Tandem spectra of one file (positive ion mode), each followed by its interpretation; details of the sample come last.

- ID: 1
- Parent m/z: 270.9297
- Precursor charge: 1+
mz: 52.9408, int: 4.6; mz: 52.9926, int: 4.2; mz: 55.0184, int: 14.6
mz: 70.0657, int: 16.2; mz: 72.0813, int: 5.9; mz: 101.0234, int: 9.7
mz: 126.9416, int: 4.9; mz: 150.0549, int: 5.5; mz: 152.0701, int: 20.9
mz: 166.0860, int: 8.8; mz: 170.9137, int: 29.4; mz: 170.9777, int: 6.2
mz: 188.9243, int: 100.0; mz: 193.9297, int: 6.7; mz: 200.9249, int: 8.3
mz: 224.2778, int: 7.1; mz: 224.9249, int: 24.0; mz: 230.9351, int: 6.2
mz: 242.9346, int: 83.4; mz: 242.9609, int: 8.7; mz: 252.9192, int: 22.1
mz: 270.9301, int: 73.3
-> Reads as inorganic or metal-containing ion. RT = 77 s

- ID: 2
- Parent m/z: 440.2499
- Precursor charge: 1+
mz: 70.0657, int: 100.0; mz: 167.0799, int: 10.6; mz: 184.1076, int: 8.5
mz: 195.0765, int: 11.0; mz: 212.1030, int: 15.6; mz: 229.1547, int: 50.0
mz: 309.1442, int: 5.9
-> Best ion formula, uncertain: C20H34N5O6+. The call may need more than this one scan. RT = 128 s.
Chance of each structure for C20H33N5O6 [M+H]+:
CC(C)C(NC(=O)C1CCCN1)C(=O)N1CCCC1C(=O)NC(CCC(N)=O)C(=O)O (in silico), p=0.10
CC(C)C(N)C(=O)N1CCCC1C(=O)N1CCCC1C(=O)NC(CCC(N)=O)C(=O)O (in silico), p=0.03
other, p=0.87

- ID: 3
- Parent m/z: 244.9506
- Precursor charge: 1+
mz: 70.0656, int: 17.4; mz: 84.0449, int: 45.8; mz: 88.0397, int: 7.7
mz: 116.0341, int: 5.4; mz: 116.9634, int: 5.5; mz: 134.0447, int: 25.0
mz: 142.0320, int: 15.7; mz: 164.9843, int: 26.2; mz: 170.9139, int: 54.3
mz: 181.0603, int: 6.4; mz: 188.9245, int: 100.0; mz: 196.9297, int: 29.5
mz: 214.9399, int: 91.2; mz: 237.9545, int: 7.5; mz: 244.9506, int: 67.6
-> Reads as inorganic or metal-containing ion. A better scan would help confirm this. RT = 80 s

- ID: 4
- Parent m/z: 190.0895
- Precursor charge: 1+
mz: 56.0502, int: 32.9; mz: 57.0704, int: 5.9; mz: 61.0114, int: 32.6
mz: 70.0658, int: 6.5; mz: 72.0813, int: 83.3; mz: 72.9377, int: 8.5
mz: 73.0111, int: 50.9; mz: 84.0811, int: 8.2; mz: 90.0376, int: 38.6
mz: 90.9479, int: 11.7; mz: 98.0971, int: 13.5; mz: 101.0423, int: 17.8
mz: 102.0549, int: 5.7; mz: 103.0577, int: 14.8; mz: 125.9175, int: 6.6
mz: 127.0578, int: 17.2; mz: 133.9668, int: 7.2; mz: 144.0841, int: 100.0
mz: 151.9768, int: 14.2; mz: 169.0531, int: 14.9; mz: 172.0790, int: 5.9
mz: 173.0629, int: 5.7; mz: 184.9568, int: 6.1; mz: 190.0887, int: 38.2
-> Assigned ions: 144.0841 C7H14NS+, 90.0376 C3H8NS+, 73.0111 C3H5S+, 72.0813 C4H10N+. C8H16NO2S+; most likely C8H15NO2S as [M+H]+. No structure assigned. Likely class: Carboxylic acids and derivatives. RT = 123 s.
Chance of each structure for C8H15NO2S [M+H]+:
2-propan-2-yl-1,3-thiazinane-4-carboxylic acid, CC(C)C1NC(C(=O)O)CCS1, p=0.37
2-propyl-1,3-thiazinane-4-carboxylic acid, CCCC1NC(C(=O)O)CCS1, p=0.26
other, p=0.37

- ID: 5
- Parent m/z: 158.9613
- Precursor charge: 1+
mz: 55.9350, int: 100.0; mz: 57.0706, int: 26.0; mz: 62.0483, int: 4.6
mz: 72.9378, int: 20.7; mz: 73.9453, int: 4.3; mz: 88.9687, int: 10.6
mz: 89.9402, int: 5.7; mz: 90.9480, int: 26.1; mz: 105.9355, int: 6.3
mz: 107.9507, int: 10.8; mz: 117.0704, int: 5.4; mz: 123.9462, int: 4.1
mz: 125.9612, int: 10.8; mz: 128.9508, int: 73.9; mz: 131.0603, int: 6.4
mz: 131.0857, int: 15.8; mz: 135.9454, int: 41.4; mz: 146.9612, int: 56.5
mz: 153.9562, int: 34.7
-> Reads as inorganic or metal-containing ion. RT = 178 s

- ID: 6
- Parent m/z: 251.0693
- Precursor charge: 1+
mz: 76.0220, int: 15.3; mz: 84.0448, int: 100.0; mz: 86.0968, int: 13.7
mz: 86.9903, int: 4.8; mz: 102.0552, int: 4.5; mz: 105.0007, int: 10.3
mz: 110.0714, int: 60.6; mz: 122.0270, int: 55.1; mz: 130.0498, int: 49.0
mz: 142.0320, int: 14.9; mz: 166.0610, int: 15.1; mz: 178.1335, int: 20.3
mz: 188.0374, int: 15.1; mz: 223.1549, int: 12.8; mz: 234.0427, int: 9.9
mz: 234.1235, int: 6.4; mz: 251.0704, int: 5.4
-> Peaks explained: 188.0374 C7H10NO3S+, 142.0320 C6H8NOS+, 130.0498 C5H8NO3+, 122.0270 C3H8NO2S+, 84.0448 C4H6NO+, 76.0220 C2H6NS+. [M+H]+ of C8H14N2O5S, probably gamma-Glutamylcysteine, NC(CCC(=O)NC(CS)C(=O)O)C(=O)O. Likely class: Carboxylic acids and derivatives. RT = 73 s.
Chance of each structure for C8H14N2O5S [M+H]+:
gamma-Glutamylcysteine, NC(CCC(=O)NC(CS)C(=O)O)C(=O)O, p=0.78
other, p=0.22

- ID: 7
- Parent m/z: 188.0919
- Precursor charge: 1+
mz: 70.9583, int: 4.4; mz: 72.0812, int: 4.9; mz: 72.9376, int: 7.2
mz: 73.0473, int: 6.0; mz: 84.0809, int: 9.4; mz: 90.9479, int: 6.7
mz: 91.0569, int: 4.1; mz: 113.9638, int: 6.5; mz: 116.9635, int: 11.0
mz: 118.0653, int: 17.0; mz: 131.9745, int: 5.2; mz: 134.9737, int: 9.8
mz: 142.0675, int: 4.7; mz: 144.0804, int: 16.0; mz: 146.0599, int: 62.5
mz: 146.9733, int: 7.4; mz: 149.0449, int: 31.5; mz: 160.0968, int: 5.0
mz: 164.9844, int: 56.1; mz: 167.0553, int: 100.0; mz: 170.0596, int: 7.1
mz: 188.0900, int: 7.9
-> Reads as siloxane background ion. RT = 136 s

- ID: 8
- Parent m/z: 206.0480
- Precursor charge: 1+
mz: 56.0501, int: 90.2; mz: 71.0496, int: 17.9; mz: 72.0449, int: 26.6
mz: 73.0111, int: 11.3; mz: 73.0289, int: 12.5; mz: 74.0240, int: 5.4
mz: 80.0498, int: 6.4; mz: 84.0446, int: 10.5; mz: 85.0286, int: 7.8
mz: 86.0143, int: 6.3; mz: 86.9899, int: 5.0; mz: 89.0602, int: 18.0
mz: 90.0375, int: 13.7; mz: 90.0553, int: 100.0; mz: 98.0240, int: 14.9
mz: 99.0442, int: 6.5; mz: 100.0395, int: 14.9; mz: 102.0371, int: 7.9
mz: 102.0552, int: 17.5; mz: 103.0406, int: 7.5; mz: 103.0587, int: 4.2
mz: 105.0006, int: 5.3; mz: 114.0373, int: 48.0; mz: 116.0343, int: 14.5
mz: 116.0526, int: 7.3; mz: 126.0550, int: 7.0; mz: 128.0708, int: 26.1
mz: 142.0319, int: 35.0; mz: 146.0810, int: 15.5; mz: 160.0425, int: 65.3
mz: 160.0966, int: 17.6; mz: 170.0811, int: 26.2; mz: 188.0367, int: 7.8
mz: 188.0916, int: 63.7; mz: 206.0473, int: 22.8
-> Best ion formula, uncertain: C7H12NO4S+. The call may need more than this one scan. RT = 70 s.
Chance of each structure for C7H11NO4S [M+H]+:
CC1(C(=O)O)NC(C(=O)O)CCS1 (in silico), p=0.12
1,4-thiazepane-3,5-dicarboxylic acid, O=C(O)C1CCSCC(C(=O)O)N1, p=0.11
2-ethyl-1,3-thiazolidine-2,4-dicarboxylic acid, CCC1(C(=O)O)NC(C(=O)O)CS1, p=0.03
other, p=0.74

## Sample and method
Organism: Escherichia coli
Instrument: Q Exactive HF
Preparation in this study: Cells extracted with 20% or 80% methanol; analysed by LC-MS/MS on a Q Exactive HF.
This injection: genotype: wild type; strain: BW25113; extract: 20% methanol
Data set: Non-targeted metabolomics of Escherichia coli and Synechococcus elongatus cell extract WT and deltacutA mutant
Keywords: CutA, PII-like
MassIVE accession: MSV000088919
